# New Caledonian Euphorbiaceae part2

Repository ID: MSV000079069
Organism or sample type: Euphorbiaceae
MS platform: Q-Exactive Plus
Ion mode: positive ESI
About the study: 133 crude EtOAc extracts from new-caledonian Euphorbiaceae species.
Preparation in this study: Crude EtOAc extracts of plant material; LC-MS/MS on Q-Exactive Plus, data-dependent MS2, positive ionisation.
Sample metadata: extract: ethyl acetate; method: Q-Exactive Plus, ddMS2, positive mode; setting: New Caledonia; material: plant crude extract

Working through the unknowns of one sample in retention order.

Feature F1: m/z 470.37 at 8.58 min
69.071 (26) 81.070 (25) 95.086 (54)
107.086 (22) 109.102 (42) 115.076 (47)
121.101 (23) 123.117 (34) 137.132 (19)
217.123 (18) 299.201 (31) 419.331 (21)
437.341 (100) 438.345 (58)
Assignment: Tentative composition C31H49O3+. What was isolated is the M+1 isotope of that ion.

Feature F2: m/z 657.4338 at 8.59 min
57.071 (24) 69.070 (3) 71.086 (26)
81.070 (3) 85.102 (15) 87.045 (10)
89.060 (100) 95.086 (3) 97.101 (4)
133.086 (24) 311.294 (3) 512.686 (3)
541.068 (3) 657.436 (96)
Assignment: Fragments with one fitting formula: 89.060 C4H9O2+, 87.045 C4H7O2+, 85.102 C6H13+. Possible markers: 89.060 (polyethylene glycol unit). No formula scored well. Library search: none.

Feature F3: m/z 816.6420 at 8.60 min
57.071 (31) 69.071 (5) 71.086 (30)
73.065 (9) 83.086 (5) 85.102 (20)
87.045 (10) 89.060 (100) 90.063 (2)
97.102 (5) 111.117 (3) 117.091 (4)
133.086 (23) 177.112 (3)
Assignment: Fragments with one fitting formula: 97.102 C7H13+, 89.060 C4H9O2+, 87.045 C4H7O2+, 85.102 C6H13+, 83.086 C6H11+, 73.065 C4H9O+, 71.086 C5H11+, 69.071 C5H9+. Possible markers: 89.060 (polyethylene glycol unit). No formula scored well. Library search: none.

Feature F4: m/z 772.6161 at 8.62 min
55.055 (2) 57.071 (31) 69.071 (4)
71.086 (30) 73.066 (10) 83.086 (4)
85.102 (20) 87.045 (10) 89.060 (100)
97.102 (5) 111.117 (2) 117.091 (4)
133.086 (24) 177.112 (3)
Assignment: Fragments with one fitting formula: 97.102 C7H13+, 89.060 C4H9O2+, 87.045 C4H7O2+, 85.102 C6H13+. Possible markers: 89.060 (polyethylene glycol unit). No formula scored well. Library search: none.

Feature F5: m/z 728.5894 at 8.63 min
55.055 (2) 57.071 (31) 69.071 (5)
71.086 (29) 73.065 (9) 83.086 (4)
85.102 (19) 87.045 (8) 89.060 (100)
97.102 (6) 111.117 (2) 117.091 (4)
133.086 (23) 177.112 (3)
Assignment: Fragments with one fitting formula: 97.102 C7H13+, 89.060 C4H9O2+, 87.045 C4H7O2+, 85.102 C6H13+, 73.065 C4H9O+, 71.086 C5H11+. Possible markers: 89.060 (polyethylene glycol unit). No formula scored well. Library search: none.

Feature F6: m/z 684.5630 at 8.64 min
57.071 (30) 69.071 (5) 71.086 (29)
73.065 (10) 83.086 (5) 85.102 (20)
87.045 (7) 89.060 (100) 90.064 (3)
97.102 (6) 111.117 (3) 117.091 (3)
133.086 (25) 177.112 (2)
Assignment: Fragments with one fitting formula: 97.102 C7H13+, 89.060 C4H9O2+, 87.045 C4H7O2+, 85.102 C6H13+, 83.086 C6H11+, 73.065 C4H9O+. Possible markers: 89.060 (polyethylene glycol unit). No formula scored well. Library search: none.

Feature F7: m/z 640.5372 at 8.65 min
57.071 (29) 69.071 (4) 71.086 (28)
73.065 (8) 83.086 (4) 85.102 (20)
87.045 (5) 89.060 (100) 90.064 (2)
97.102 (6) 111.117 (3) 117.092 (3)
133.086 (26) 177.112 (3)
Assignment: Fragments with one fitting formula: 97.102 C7H13+, 89.060 C4H9O2+, 87.045 C4H7O2+, 85.102 C6H13+, 73.065 C4H9O+. Possible markers: 89.060 (polyethylene glycol unit). No formula scored well. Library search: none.

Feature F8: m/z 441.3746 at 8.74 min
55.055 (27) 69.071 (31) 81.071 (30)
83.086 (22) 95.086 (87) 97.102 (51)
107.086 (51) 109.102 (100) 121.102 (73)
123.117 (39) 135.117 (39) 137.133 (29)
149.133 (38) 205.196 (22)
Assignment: Fragments with one fitting formula: 149.133 C11H17+, 137.133 C10H17+, 109.102 C8H13+, 107.086 C8H11+, 97.102 C7H13+, 95.086 C7H11+, 83.086 C6H11+, 81.071 C6H9+. No formula scored well. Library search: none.
